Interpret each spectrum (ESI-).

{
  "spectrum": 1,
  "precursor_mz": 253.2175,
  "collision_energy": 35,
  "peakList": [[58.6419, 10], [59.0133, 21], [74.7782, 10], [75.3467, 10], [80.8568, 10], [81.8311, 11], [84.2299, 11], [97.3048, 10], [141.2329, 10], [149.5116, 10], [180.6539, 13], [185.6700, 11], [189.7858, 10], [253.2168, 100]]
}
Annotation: Ion formula C16H29O2-; adduct and structure open. A better scan would help confirm this. tR 11.0 min.

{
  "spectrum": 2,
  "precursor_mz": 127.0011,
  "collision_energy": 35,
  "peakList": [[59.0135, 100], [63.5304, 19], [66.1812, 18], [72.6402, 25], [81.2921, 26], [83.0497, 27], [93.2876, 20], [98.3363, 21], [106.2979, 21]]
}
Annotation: Ion formula probably C3H4NaO4-. Another ion of the same compound would help confirm this. Much of the strong signal is not assigned to this ion. tR 11.0 min.

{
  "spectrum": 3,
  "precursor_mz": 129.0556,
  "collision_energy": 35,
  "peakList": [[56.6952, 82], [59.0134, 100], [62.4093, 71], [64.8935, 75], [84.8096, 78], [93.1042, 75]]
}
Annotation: Ion formula C6H9O3-; adduct and structure open. A better scan would help confirm this. Much of the strong signal is not assigned to this ion. tR 11.0 min.

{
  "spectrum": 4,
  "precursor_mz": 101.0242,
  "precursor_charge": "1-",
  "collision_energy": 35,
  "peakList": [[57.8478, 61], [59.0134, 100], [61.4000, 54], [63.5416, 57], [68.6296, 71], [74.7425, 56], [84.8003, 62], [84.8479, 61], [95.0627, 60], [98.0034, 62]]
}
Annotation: Ion formula C4H5O3-; adduct and structure open. A better scan would help confirm this. Much of the strong signal is not assigned to this ion. tR 11.0 min.

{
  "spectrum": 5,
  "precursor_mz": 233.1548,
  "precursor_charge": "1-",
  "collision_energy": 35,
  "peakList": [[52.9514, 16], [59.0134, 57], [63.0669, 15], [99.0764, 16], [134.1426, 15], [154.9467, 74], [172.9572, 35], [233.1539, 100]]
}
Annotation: Ion formula probably C15H21O2-. A better scan would help confirm this. Much of the strong signal is not assigned to this ion. tR 10.9 min.

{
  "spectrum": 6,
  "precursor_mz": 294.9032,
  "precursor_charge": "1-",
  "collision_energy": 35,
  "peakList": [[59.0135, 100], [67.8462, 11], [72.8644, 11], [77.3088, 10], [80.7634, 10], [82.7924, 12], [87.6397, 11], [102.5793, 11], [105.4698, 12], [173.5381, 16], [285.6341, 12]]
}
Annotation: Likely salt cluster ion: C4H6O8ClK2-. A better scan would help confirm this. Confidence 0.95. tR 11.0 min.

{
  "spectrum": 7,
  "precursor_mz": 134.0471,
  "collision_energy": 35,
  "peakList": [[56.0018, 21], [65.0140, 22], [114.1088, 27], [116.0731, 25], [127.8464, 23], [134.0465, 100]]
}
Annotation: Ion formula C5H4N5-; adduct and structure open. A better scan would help confirm this. tR 11.0 min.

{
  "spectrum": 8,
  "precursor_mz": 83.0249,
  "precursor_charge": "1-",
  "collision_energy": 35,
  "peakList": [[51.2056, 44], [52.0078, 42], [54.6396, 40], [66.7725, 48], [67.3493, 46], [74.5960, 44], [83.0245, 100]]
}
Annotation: Ion formula probably C3H3N2O-. A better scan would help confirm this. Much of the strong signal is not assigned to this ion. tR 11.0 min.

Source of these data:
Species: Vibrio cholerae
MS platform: Thermo Fusion Orbitrap
Study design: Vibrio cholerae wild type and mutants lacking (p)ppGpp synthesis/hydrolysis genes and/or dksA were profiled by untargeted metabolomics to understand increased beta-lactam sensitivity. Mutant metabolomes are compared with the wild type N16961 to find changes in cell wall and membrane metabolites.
This injection: genotype: wild type; method: hilic neg; strain: N16961 background; material: bacterial cells; sample source: Bacterial origin
Data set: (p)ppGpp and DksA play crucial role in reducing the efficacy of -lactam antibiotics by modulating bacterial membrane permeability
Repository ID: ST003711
